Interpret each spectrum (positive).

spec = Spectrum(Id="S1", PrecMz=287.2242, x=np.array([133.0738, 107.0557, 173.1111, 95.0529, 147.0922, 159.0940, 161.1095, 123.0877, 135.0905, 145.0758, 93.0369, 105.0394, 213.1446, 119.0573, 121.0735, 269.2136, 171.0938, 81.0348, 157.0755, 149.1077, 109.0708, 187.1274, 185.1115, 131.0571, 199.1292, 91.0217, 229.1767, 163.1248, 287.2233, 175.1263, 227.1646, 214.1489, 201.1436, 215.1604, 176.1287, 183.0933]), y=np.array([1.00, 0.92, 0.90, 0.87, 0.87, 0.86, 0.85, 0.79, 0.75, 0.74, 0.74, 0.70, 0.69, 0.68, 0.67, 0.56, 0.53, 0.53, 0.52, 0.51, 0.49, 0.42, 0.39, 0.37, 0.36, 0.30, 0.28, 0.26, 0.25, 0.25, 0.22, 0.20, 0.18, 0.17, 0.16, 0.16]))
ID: Neutral losses: H2O to 269.2136. By mass alone: 157.0755 C10H9N2+, 149.1077 C9H13N2+, 145.0758 C9H9N2+. No formula scored well. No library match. Elutes at 8.3 min.

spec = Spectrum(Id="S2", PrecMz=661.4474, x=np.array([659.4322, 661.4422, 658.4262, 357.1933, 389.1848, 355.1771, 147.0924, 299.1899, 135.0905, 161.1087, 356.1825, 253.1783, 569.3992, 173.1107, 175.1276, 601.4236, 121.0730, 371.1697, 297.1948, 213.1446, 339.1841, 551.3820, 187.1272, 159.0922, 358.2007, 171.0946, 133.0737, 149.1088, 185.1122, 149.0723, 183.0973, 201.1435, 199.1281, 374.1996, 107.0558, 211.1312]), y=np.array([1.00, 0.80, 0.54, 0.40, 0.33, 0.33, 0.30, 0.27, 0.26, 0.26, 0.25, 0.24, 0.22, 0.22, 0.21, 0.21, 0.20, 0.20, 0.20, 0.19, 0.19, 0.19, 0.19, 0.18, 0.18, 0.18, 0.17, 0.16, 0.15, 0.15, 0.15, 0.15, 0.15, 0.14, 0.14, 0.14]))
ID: Neutral losses: C2H4O2 to 601.4236. No formula scored well. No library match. Elutes at 8.4 min.

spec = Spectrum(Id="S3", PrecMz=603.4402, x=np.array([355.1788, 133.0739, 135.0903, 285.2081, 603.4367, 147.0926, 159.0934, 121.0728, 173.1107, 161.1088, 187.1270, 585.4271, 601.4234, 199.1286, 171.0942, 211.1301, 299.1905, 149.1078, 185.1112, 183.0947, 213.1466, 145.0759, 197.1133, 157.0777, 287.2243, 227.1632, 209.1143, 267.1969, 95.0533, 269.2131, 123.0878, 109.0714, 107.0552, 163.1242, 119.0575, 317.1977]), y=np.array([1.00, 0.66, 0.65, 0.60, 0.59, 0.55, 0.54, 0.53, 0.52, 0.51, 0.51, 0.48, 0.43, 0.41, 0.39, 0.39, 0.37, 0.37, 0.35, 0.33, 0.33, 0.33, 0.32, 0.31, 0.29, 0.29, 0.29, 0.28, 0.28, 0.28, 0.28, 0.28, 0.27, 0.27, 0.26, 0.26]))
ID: Neutral losses: H2O to 585.4271. By mass alone: 149.1078 C9H13N2+, 145.0759 C9H9N2+. No formula scored well. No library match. Elutes at 8.4 min.

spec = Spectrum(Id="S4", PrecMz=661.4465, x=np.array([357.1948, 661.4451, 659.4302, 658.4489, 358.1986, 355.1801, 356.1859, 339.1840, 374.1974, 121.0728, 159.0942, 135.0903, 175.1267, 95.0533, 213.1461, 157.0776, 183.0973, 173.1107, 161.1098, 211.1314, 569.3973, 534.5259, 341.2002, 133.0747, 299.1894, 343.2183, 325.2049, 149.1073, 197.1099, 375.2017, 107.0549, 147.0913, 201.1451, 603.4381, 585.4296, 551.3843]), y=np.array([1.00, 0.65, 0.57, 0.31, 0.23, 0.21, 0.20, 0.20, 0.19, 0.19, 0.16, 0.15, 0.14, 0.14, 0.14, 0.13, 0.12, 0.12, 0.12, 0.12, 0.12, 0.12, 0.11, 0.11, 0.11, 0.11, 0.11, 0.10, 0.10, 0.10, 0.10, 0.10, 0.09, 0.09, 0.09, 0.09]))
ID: By mass alone: 149.1073 C9H13N2+. No formula scored well. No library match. Elutes at 8.4 min.

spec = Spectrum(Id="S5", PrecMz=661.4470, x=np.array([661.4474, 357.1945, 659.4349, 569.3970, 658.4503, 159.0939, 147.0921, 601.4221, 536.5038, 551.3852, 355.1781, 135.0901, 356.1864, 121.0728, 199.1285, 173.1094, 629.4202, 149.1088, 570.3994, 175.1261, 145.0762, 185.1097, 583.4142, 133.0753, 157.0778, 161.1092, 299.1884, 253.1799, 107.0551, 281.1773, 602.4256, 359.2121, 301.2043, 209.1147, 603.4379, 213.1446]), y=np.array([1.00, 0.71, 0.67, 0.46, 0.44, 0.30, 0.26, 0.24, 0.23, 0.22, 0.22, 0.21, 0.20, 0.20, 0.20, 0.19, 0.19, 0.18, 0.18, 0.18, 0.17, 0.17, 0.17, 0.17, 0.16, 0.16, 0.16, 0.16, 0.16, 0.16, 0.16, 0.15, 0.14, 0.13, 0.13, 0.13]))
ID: Neutral losses: CH4O to 629.4202. By mass alone: 145.0762 C9H9N2+. No formula scored well. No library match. Elutes at 8.5 min.

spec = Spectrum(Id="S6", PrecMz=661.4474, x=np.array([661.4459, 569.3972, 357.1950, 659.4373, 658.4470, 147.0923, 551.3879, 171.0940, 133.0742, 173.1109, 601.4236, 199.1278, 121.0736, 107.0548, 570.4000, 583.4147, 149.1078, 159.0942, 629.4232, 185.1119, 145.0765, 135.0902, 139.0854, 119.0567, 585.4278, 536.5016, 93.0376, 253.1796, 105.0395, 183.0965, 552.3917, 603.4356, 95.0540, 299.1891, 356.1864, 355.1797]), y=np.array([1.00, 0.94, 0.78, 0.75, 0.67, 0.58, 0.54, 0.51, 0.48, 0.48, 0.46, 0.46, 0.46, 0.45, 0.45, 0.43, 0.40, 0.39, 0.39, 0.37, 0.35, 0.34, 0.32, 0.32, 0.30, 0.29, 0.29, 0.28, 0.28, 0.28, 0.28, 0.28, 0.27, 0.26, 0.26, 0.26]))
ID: Neutral losses: C2H4O2 to 601.4236. By mass alone: 149.1078 C9H13N2+, 145.0765 C9H9N2+. No formula scored well. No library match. Elutes at 8.5 min.

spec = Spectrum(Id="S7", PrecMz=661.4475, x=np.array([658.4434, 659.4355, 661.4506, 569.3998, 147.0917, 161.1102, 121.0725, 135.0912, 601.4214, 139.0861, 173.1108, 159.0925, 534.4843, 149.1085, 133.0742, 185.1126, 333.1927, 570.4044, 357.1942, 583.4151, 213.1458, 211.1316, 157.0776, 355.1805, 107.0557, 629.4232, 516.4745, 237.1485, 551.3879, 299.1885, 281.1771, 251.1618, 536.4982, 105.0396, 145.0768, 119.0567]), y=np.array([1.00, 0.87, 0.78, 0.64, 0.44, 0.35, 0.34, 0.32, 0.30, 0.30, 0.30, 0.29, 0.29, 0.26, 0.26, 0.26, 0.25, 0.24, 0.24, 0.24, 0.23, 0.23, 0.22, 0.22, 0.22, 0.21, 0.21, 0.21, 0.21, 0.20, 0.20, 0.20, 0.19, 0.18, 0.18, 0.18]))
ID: By mass alone: 135.0912 C8H11N2+. No formula scored well. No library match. Elutes at 8.5 min.

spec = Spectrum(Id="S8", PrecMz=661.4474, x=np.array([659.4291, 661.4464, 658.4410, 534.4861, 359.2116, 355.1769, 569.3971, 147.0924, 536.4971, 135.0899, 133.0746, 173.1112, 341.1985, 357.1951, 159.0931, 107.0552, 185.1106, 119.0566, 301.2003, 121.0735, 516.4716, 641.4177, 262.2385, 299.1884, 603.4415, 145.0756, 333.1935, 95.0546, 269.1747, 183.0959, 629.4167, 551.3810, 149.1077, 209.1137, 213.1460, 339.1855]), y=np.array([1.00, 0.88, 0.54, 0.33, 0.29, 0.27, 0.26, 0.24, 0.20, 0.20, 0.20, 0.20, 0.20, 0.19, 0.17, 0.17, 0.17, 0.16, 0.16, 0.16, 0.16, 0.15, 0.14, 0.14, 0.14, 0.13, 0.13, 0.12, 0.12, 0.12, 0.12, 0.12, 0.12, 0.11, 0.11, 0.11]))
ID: By mass alone: 149.1077 C9H13N2+, 145.0756 C9H9N2+. No formula scored well. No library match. Elutes at 8.6 min.

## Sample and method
Organism: Sarcophyton glaucum
Instrument: maXis
Material: soft coral tissue, dried
Extract: dichloromethane-methanol (1:1)
Method: C18 reverse phase, ESI positive, maXis
Latitude and longitude as deposited: 7.27 N, 134.53 E
Genotype: clade F
Data set: Sarcophyton coral samples from Palau
